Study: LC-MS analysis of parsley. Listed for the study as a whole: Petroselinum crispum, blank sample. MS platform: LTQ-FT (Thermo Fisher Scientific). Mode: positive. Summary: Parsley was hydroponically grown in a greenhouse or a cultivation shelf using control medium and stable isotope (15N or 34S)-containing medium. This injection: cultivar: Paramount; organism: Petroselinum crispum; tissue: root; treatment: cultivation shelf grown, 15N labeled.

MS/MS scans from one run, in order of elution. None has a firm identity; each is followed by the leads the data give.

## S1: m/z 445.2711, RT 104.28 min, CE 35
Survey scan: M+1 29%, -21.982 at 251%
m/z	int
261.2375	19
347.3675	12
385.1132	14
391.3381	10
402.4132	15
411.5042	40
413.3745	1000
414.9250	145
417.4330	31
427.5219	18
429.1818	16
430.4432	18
Tentative composition C28H38NaO3+. This ion alone may not settle the call. Some main peaks are unassigned, so the spectrum may be mixed.

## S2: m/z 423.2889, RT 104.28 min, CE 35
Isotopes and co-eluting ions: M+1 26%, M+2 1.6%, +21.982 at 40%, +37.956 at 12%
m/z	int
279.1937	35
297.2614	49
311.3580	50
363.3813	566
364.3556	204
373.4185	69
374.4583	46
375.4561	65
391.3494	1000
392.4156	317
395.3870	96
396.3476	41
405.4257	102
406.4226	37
Tentative composition C28H39O3+. A better scan would help confirm this. Some main peaks are unassigned, so the spectrum may be mixed.

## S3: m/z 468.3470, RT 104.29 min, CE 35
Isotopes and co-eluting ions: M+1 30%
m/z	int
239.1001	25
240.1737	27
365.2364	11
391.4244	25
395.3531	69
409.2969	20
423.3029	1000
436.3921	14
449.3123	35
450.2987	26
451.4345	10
Tentative composition C30H46NO3+. A better scan would help confirm this. Some main peaks are unassigned, so the spectrum may be mixed.

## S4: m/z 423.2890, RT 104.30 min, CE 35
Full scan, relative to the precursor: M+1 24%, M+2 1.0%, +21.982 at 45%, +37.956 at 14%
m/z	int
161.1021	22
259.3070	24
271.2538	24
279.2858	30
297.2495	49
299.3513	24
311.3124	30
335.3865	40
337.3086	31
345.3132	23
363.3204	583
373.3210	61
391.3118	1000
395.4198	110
Tentative composition C28H39O3+. A better scan would help confirm this. Some main peaks are unassigned, so the spectrum may be mixed.

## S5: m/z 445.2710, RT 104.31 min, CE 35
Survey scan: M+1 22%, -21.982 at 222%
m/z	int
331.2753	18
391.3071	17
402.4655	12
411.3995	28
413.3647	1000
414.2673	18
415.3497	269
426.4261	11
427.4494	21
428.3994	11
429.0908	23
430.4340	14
Tentative composition C28H38NaO3+. This ion alone may not settle the call. Some main peaks are unassigned, so the spectrum may be mixed.

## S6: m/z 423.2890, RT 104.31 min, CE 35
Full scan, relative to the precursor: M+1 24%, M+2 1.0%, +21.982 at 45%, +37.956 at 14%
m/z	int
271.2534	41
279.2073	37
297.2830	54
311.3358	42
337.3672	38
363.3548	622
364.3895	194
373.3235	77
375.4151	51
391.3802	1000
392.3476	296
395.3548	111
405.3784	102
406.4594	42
Tentative composition C28H39O3+. A better scan would help confirm this. Some main peaks are unassigned, so the spectrum may be mixed.

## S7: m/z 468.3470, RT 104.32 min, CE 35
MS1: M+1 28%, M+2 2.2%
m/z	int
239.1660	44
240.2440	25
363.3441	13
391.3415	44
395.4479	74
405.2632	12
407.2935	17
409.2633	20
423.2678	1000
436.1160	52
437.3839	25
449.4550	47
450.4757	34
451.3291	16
Tentative composition C30H46NO3+. A better scan would help confirm this. Some main peaks are unassigned, so the spectrum may be mixed.

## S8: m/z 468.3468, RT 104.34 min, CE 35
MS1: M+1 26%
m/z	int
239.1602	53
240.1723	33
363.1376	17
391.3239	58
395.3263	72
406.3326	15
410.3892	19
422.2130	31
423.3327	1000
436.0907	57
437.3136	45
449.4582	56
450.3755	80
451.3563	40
Tentative composition C30H46NO3+. A better scan would help confirm this. Some main peaks are unassigned, so the spectrum may be mixed.

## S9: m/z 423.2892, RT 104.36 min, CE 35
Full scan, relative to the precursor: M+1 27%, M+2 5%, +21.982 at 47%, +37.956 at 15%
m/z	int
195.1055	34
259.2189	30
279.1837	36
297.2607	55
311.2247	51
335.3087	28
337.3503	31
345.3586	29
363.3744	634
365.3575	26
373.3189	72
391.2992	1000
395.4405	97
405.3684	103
Tentative composition C28H39O3+.

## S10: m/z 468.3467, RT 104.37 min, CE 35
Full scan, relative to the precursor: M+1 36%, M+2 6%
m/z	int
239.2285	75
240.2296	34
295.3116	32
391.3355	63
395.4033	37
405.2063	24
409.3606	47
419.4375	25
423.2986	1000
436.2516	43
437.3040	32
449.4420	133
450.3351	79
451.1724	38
Tentative composition C30H46NO3+. A better scan would help confirm this. Some main peaks are unassigned, so the spectrum may be mixed.

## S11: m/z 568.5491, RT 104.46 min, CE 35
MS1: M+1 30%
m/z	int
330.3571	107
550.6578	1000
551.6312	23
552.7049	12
Likely inorganic or metal-containing ion. A better scan would help confirm this. (p = 0.78)

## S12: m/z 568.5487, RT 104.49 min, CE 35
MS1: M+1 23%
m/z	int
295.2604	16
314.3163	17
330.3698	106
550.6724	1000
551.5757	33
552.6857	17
Likely inorganic or metal-containing ion. A better scan would help confirm this. (p = 0.78)

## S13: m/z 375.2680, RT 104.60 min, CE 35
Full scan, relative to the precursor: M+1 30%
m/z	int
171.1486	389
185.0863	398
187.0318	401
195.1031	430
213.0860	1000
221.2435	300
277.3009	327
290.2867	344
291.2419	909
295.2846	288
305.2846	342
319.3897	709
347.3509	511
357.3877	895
No annotation.

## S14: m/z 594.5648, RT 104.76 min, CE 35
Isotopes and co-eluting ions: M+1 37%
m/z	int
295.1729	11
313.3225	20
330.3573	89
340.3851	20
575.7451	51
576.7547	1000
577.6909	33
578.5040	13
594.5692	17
Likely inorganic or metal-containing ion. (p = 0.65)

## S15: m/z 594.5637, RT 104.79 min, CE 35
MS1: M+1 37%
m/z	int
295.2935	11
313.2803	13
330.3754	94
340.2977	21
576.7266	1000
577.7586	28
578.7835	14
Likely inorganic or metal-containing ion. A better scan would help confirm this. (p = 0.78)
